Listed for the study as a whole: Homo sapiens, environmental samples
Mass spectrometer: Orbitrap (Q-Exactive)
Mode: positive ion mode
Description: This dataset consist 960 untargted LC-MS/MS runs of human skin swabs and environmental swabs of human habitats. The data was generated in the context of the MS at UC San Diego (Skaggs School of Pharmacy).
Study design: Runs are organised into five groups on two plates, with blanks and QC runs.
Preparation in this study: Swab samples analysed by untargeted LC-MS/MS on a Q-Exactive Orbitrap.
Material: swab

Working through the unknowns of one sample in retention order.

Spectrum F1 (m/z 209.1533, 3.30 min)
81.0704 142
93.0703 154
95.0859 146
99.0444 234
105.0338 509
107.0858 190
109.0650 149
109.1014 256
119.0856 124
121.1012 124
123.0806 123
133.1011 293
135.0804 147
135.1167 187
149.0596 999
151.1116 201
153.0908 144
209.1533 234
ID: Ion C13H21O2+, likely [M+H]+ of C13H20O2; structure open. Estimated probability 0.86.
Annotated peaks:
- 81.0704 C6H9+
- 93.0703 C7H9+
- 95.0859 C7H11+
- 99.0444 C5H7O2+
- 105.0338 C7H5O+
- 107.0858 C8H11+
- 109.0650 C7H9O+
- 109.1014 C8H13+
- 119.0856 C9H11+ (loss of C4H10O2)
- 121.1012 C9H13+ (loss of C4H8O2)
- 133.1011 C10H13+ (loss of C3H8O2)
- 135.1167 C10H15+ (loss of C3H6O2)
- 151.1116 C10H15O+ (loss of C3H6O)
- 153.0908 C9H13O2+ (loss of C4H8)
- 209.1533 C13H21O2+ precursor

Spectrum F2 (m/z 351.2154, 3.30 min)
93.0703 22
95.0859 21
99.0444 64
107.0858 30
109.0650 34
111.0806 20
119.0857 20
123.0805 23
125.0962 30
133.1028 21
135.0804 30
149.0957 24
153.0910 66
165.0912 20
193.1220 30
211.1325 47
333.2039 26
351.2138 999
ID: Candidate ion formulas, none certain: C20H31O5+, score 0.77. If C20H31O5+: fragments: 211.1325 C12H19O3+, 193.1220 C12H17O2+, 165.0912 C10H13O2+, 153.0910 C9H13O2+, 149.0957 C10H13O+, 125.0962 C8H13O+, 119.0857 C9H11+, 111.0806 C7H11O+, 109.0650 C7H9O+, 107.0858 C8H11+, 99.0444 C5H7O2+, 95.0859 C7H11+, 93.0703 C7H9+. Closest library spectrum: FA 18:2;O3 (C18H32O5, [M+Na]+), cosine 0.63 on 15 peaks; too weak to name it.

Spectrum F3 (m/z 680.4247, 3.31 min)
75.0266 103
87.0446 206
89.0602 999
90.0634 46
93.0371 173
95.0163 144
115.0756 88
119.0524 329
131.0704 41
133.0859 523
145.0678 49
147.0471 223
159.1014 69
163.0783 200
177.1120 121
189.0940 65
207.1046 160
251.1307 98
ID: Low-mass fragments fit 133.0859 C6H13O3+, 115.0756 C6H11O2+, 89.0602 C4H9O2+, 87.0446 C4H7O2+. Commonly read as 133.0859 (polyethylene glycol unit), 89.0602 (polyethylene glycol unit), though other structures fit.

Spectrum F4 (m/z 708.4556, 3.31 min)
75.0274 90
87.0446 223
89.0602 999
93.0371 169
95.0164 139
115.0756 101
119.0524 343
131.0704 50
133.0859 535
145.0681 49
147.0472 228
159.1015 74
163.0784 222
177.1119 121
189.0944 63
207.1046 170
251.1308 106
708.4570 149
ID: Low-mass fragments fit 133.0859 C6H13O3+, 131.0704 C6H11O3+, 115.0756 C6H11O2+, 89.0602 C4H9O2+, 87.0446 C4H7O2+. Commonly read as 133.0859 (polyethylene glycol unit), 89.0602 (polyethylene glycol unit), though other structures fit.

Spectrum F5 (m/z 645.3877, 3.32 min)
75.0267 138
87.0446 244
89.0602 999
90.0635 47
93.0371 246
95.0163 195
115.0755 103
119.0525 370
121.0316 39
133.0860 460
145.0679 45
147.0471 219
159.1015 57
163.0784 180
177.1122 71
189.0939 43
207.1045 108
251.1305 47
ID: Low-mass fragments fit 133.0860 C6H13O3+, 115.0755 C6H11O2+, 89.0602 C4H9O2+, 87.0446 C4H7O2+. Commonly read as 133.0860 (polyethylene glycol unit), 89.0602 (polyethylene glycol unit), though other structures fit.

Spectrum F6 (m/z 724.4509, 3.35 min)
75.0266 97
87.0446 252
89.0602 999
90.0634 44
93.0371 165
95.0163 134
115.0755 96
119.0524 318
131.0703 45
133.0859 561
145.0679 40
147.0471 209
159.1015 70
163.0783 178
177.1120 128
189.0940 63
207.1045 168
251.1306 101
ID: Low-mass fragments fit 133.0859 C6H13O3+, 115.0755 C6H11O2+, 89.0602 C4H9O2+, 87.0446 C4H7O2+. Commonly read as 133.0859 (polyethylene glycol unit), 89.0602 (polyethylene glycol unit), though other structures fit.

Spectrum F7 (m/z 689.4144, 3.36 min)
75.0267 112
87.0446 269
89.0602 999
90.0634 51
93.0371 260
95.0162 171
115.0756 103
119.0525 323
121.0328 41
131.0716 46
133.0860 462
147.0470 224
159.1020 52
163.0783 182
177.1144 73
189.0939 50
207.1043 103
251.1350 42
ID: Low-mass fragments fit 159.1020 C8H15O3+, 133.0860 C6H13O3+, 115.0756 C6H11O2+, 89.0602 C4H9O2+, 87.0446 C4H7O2+. Commonly read as 133.0860 (polyethylene glycol unit), 89.0602 (polyethylene glycol unit), though other structures fit.

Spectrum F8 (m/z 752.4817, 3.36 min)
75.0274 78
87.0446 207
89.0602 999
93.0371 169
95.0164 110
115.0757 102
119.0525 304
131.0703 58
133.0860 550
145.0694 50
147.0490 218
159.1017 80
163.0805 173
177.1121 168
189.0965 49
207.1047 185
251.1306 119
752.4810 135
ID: Low-mass fragments fit 159.1017 C8H15O3+, 133.0860 C6H13O3+, 131.0703 C6H11O3+, 115.0757 C6H11O2+, 89.0602 C4H9O2+, 87.0446 C4H7O2+. Commonly read as 133.0860 (polyethylene glycol unit), 89.0602 (polyethylene glycol unit), though other structures fit.

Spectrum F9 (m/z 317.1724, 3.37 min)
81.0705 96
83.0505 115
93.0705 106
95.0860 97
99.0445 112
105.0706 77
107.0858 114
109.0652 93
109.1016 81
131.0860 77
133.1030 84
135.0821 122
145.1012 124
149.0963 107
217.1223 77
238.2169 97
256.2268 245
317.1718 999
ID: Ion formula probably C17H26NaO4+.

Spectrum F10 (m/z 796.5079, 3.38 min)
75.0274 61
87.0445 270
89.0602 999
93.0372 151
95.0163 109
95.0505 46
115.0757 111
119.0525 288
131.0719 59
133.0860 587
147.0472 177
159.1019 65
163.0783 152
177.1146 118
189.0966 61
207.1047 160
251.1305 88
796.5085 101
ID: Low-mass fragments fit 159.1019 C8H15O3+, 133.0860 C6H13O3+, 115.0757 C6H11O2+, 89.0602 C4H9O2+, 87.0445 C4H7O2+. Commonly read as 133.0860 (polyethylene glycol unit), 89.0602 (polyethylene glycol unit), though other structures fit.

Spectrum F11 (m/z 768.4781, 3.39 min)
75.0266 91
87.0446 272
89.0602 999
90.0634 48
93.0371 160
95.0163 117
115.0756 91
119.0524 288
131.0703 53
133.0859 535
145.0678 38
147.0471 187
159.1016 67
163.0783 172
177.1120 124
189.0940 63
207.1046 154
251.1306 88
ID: Low-mass fragments fit 159.1016 C8H15O3+, 133.0859 C6H13O3+, 131.0703 C6H11O3+, 115.0756 C6H11O2+, 89.0602 C4H9O2+, 87.0446 C4H7O2+. Commonly read as 133.0859 (polyethylene glycol unit), 89.0602 (polyethylene glycol unit), though other structures fit.

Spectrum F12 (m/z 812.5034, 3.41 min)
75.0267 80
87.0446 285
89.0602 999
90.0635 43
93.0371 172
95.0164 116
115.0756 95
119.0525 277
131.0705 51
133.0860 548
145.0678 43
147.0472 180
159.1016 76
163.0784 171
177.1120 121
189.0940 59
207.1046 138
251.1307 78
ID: Low-mass fragments fit 159.1016 C8H15O3+, 133.0860 C6H13O3+, 131.0705 C6H11O3+, 115.0756 C6H11O2+, 89.0602 C4H9O2+, 87.0446 C4H7O2+. Commonly read as 133.0860 (polyethylene glycol unit), 89.0602 (polyethylene glycol unit), though other structures fit.

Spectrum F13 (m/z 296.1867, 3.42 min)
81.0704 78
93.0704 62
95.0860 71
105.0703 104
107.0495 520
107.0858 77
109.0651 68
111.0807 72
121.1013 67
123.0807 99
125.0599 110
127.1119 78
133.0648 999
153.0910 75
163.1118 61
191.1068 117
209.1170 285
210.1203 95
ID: Ion formula probably C16H26NO4+. Estimated probability 0.77.
Annotated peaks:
- 81.0704 C6H9+
- 93.0704 C7H9+
- 95.0860 C7H11+
- 105.0703 C8H9+
- 107.0495 C7H7O+
- 107.0858 C8H11+
- 109.0651 C7H9O+
- 111.0807 C7H11O+
- 121.1013 C9H13+
- 125.0599 C7H9O2+
- 127.1119 C8H15O+
- 133.0648 C9H9O+
- 153.0910 C9H13O2+
- 163.1118 C11H15O+
- 191.1068 C12H15O2+
- 209.1170 C12H17O3+ (loss of C4H9NO)

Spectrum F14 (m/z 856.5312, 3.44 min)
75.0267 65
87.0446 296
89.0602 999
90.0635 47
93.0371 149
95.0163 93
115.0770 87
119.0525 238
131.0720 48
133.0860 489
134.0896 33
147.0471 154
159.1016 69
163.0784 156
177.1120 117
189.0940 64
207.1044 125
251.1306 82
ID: Low-mass fragments fit 159.1016 C8H15O3+, 133.0860 C6H13O3+, 89.0602 C4H9O2+, 87.0446 C4H7O2+. Commonly read as 133.0860 (polyethylene glycol unit), 89.0602 (polyethylene glycol unit), though other structures fit.

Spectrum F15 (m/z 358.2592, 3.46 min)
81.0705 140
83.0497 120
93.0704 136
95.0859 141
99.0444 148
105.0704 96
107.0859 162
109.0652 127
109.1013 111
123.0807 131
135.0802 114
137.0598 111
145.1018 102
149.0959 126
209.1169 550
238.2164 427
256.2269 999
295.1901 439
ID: Ion formula probably C19H36NO5+. A better scan would help confirm this. Estimated probability 0.75.
Annotated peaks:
- 81.0705 C6H9+
- 83.0497 C5H7O+
- 93.0704 C7H9+
- 95.0859 C7H11+
- 99.0444 C5H7O2+
- 105.0704 C8H9+
- 107.0859 C8H11+
- 109.0652 C7H9O+
- 109.1013 C8H13+
- 137.0598 C8H9O2+
- 145.1018 C11H13+
- 149.0959 C10H13O+
- 238.2164 C15H28NO+
- 256.2269 C15H30NO2+
- 295.1901 C17H27O4+ (loss of C2H9NO)
